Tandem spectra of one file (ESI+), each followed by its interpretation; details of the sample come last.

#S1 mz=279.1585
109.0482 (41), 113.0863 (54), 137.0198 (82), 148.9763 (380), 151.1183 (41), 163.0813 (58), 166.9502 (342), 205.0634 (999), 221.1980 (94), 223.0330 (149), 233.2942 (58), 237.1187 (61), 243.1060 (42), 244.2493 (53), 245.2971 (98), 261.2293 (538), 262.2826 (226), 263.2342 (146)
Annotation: Ion formula C16H23O4+; adduct and structure open. This scan alone may not settle the call. Some main peaks are unassigned, so the spectrum may be mixed. RT 2191 s.

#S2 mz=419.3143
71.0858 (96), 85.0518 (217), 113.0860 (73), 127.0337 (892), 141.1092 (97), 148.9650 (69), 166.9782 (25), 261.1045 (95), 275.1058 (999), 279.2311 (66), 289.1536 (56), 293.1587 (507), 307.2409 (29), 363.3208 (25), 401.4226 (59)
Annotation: Tentative composition C26H43O4+. Some main peaks are unassigned, so the spectrum may be mixed. RT 2249 s.

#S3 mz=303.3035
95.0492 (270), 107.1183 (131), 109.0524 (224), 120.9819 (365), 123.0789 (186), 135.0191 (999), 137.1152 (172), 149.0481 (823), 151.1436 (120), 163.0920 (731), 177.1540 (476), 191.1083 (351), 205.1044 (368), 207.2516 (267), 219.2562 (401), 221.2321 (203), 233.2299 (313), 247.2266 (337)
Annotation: Ion formula C22H39+; adduct and structure open. This scan alone may not settle the call. Some main peaks are unassigned, so the spectrum may be mixed. RT 2267 s.

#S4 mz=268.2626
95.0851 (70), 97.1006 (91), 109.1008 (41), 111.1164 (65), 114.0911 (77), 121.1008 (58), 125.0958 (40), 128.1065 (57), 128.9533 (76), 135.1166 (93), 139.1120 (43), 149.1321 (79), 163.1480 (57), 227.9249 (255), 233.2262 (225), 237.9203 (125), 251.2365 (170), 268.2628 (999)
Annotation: Ion formula C17H34NO+; adduct and structure open. Estimated probability 0.97. RT 2183 s.
Fragment ions: 95.0851 C7H11+ (C10H23NO lost); 97.1006 C7H13+ (C10H21NO lost); 109.1008 C8H13+ (C9H21NO lost); 111.1164 C8H15+ (C9H19NO lost); 114.0911 C6H12NO+ (C11H22 lost); 121.1008 C9H13+ (C8H21NO lost); 125.0958 C8H13O+ (C9H21N lost); 128.1065 C7H14NO+ (C10H20 lost); 135.1166 C10H15+ (C7H19NO lost); 139.1120 C9H15O+ (C8H19N lost); 233.2262 C17H29+ (H2O + NH3 lost); 251.2365 C17H31O+ (NH3 lost); 268.2628 C17H34NO+ (precursor)

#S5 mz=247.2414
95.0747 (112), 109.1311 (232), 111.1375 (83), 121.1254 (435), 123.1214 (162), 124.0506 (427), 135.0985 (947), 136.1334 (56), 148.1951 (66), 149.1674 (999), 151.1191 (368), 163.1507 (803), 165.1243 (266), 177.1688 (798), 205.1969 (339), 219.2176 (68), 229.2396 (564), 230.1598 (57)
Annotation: Ion formula C18H31+; adduct and structure open. This scan alone may not settle the call. Some main peaks are unassigned, so the spectrum may be mixed. RT 2185 s.

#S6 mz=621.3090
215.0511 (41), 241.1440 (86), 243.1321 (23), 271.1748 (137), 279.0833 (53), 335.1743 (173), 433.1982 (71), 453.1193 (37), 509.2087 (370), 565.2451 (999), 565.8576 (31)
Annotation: C33H51O7P2+; most likely C33H50O7P2 as [M+H]+. No structure assigned. Likely class: Benzene and substituted derivatives. This scan alone may not settle the call. Estimated probability 0.89. RT 2255 s.
Fragment ions: 335.1743 C12H33O6P2+; 565.2451 C29H43O7P2+ (C4H8 lost)
Structure candidates for C33H50O7P2 [M+H]+, most likely first: CC(C)(C)c1ccc(OP2OCC3(CO2)COP(=O)(Oc2ccc(C(C)(C)C)cc2C(C)(C)C)OC3)c(C(C)(C)C)c1 0.29; CC(C)(C)c1ccc(OP2(=O)OCC3(CO2)COP(=O)(c2ccc(C(C)(C)C)cc2C(C)(C)C)OC3)c(C(C)(C)C)c1 (in silico) 0.03; something else 0.68

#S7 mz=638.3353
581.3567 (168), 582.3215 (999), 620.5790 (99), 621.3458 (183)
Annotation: Tentative composition C33H54NO7P2+. Another ion of the same compound would help confirm this. Estimated probability 0.86. RT 2257 s.
Fragment ions: 582.3215 C31H52O6P2+•

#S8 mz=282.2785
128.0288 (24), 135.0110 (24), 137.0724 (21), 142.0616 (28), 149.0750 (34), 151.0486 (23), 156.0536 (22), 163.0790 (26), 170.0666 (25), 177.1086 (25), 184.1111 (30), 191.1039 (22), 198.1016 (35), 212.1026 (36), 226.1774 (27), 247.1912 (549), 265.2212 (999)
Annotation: Tentative composition C18H36NO+. This scan alone may not settle the call. Some main peaks are unassigned, so the spectrum may be mixed. RT 2187 s.

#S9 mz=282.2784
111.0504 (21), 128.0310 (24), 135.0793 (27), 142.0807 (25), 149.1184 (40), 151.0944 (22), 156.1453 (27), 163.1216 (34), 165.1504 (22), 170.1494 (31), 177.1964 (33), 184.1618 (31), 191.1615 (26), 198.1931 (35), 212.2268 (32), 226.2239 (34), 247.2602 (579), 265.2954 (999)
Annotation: Tentative composition C18H36NO+. Some main peaks are unassigned, so the spectrum may be mixed. RT 2248 s.

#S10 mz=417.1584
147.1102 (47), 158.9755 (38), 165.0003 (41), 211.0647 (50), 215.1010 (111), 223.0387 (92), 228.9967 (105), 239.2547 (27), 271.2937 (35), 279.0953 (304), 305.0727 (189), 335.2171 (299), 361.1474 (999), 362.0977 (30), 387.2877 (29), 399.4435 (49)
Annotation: Tentative composition C19H31O6P2+. This scan alone may not settle the call. RT 2243 s.

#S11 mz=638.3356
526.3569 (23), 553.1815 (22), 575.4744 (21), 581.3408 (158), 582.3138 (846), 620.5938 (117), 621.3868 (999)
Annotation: Tentative composition C33H54NO7P2+. Another ion of the same compound would help confirm this. Some main peaks are unassigned, so the spectrum may be mixed. RT 2197 s.

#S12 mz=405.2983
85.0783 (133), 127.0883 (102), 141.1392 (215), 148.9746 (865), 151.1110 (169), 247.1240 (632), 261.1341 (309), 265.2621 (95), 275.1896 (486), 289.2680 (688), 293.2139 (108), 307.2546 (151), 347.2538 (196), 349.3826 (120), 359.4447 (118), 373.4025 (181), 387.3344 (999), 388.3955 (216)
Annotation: Tentative composition C25H41O4+. This scan alone may not settle the call. Some main peaks are unassigned, so the spectrum may be mixed. RT 2181 s.

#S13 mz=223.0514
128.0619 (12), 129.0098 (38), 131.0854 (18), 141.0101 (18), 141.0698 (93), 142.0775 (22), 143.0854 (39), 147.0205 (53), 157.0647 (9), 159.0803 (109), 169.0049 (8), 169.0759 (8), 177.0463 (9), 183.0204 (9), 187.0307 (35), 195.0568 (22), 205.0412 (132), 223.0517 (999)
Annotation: Tentative composition C12H12ClO2+. This spectrum alone may not be enough to confirm it. Estimated probability 0.78. RT 2235 s.
Fragment ions: 129.0098 C6H6ClO+ (C6H6O lost); 131.0854 C10H11+ (C2HClO2 lost); 141.0101 C7H6ClO+ (C5H6O lost); 141.0698 C11H9+ (CH3ClO2 lost); 142.0775 C11H10+•; 143.0854 C11H11+ (CHClO2 lost); 147.0205 C6H8ClO2+ (C6H4 lost); 157.0647 C11H9O+ (CH3ClO lost); 159.0803 C11H11O+ (CHClO lost); 169.0049 C8H6ClO2+ (C4H6 lost); 177.0463 C11H10Cl+ (CH2O2 lost); 183.0204 C9H8ClO2+ (C3H4 lost); 187.0307 C12H8Cl+ (2 H2O lost); 195.0568 C11H12ClO+ (CO lost); 205.0412 C12H10ClO+ (H2O lost); 223.0517 C12H12ClO2+ (precursor)

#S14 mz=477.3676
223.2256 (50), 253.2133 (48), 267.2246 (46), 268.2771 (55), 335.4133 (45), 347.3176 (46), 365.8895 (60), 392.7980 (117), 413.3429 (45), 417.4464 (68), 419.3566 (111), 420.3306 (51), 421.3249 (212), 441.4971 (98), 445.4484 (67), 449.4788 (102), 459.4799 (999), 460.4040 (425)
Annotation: Tentative composition C28H49N2O4+. This scan alone may not settle the call. RT 2272 s.

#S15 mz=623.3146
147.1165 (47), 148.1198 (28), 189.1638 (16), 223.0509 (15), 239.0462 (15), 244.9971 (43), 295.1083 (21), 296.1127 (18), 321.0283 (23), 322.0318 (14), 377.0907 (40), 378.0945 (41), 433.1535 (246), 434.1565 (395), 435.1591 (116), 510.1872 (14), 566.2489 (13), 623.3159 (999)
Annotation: Tentative composition C33H51O7P2+. The selected precursor is its M+2 isotope peak. RT 2202 s.

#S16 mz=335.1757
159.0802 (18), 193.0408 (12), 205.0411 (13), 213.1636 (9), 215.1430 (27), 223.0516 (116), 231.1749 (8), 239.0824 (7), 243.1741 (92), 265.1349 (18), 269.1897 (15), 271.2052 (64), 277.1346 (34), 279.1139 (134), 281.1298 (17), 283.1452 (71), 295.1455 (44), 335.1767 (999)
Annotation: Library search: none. Candidate ion formulas, none certain: C20H28ClO2+ (score 0.25, explains 97%). Neutral losses: C4H8 to 279.1139. RT 2212 s.

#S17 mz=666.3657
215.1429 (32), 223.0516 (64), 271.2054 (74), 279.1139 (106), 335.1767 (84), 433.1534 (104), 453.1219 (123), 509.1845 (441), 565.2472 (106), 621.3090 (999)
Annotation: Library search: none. Candidate ion formulas, none certain: C35H58NO7P2+ (score 0.43, explains 100%); C29H57NNaO14+ (score 0.17, explains 100%). Neutral losses: C2H7N to 621.3090. RT 2203 s.

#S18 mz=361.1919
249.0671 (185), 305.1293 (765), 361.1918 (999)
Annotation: Tentative composition C21H30O3P+. Likely class: Benzene and substituted derivatives. Estimated probability 0.63. RT 2219 s.
Fragment ions: 249.0671 C13H14O3P+ (C8H16 lost); 305.1293 C17H22O3P+ (C4H8 lost); 361.1918 C21H30O3P+ (precursor)
Structure candidates for C21H29O3P [M+H]+, most likely first: CC(C)(C)c1ccc(OP(C)(=O)Oc2ccc(C(C)(C)C)cc2)cc1 0.19; CC(C)(C)c1ccccc1OP(C)(=O)Oc1ccccc1C(C)(C)C (in silico) 0.03; something else 0.78

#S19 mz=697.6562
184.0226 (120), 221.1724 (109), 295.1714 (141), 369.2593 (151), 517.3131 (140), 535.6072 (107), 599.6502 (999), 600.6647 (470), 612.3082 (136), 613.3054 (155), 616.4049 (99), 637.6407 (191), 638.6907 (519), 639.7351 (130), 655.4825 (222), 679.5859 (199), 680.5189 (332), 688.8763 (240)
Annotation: Ion formula C44H86N2NaO2+; adduct and structure open. Another ion of the same compound would help confirm this. RT 2266 s.

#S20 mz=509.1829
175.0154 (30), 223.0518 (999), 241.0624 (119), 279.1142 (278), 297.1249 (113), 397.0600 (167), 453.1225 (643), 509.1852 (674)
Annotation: Reads as metal adduct ion. Estimated probability 0.66. RT 2204 s.

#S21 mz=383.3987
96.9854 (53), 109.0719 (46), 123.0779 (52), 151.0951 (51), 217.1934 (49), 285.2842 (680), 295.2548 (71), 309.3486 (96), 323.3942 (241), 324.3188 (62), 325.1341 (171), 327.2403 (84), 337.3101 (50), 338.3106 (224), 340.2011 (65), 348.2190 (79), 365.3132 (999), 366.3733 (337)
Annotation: Tentative composition C24H51N2O+. This scan alone may not settle the call. RT 2254 s.

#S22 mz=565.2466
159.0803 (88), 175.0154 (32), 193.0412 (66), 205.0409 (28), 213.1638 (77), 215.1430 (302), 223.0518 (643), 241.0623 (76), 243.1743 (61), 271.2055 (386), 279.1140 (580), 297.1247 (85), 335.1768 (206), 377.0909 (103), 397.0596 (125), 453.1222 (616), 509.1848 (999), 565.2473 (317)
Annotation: Tentative composition C29H43O7P2+. Estimated probability 0.58. RT 2200 s.
Fragment ions: 159.0803 C11H11O+; 213.1638 C16H21+; 215.1430 C15H19O+; 223.0518 C11H12O3P+; 241.0623 C11H14O4P+; 243.1743 C17H23O+; 271.2055 C19H27O+; 279.1140 C15H20O3P+; 297.1247 C15H22O4P+; 335.1768 C19H28O3P+; 377.0909 C15H23O7P2+ (C14H20 lost); 397.0596 C17H19O7P2+ (C12H24 lost); 453.1222 C21H27O7P2+ (C8H16 lost); 509.1848 C25H35O7P2+ (C4H8 lost); 565.2473 C29H43O7P2+ (precursor)

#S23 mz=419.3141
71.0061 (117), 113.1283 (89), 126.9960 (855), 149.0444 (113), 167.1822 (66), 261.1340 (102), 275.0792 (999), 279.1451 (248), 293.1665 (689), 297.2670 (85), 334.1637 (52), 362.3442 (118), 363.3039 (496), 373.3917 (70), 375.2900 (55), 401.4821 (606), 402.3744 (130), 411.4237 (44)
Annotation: Tentative composition C26H43O4+. This scan alone may not settle the call. Some main peaks are unassigned, so the spectrum may be mixed. RT 2193 s.

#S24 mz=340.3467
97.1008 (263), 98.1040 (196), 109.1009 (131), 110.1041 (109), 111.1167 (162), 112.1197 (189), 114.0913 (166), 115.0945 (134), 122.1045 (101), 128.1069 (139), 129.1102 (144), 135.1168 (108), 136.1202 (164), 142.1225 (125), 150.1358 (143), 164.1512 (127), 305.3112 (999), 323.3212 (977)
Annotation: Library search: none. No formula scored well. Neutral losses: NH3 to 323.3212, H2O + NH3 to 305.3112. Low-mass fragments fit 135.1168 C10H15+, 128.1069 C7H14NO+, 114.0913 C6H12NO+, 111.1167 C8H15+, 109.1009 C8H13+, 97.1008 C7H13+. RT 2250 s.

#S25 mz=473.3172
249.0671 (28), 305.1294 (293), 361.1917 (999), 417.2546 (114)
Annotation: C29H46O3P+; most likely C29H45O3P as [M+H]+. No structure assigned. Likely class: Benzene and substituted derivatives. Estimated probability 0.76. RT 2191 s.
Fragment ions: 305.1294 C17H22O3P+ (C12H24 lost); 361.1917 C21H30O3P+ (C8H16 lost); 417.2546 C25H38O3P+ (C4H8 lost)
Structure candidates for C29H45O3P [M+H]+, most likely first: bis(2,4-ditert-butylphenyl) methyl phosphite, COP(Oc1ccc(C(C)(C)C)cc1C(C)(C)C)Oc1ccc(C(C)(C)C)cc1C(C)(C)C 0.30; CC(C)(C)c1ccc(OP(C)(=O)Oc2ccc(C(C)(C)C)cc2C(C)(C)C)c(C(C)(C)C)c1 0.16; something else 0.54

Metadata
Sample origin: Homo sapiens
Instrument: LTQ Orbitrap Velos
Preparation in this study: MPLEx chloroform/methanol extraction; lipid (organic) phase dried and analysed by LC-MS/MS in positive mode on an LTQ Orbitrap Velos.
Method: lipidomics, positive mode
Treatment: MERS-CoV delta16 mutant infection
Time: 12 hours
Material: Calu-3 2B4 cells
Data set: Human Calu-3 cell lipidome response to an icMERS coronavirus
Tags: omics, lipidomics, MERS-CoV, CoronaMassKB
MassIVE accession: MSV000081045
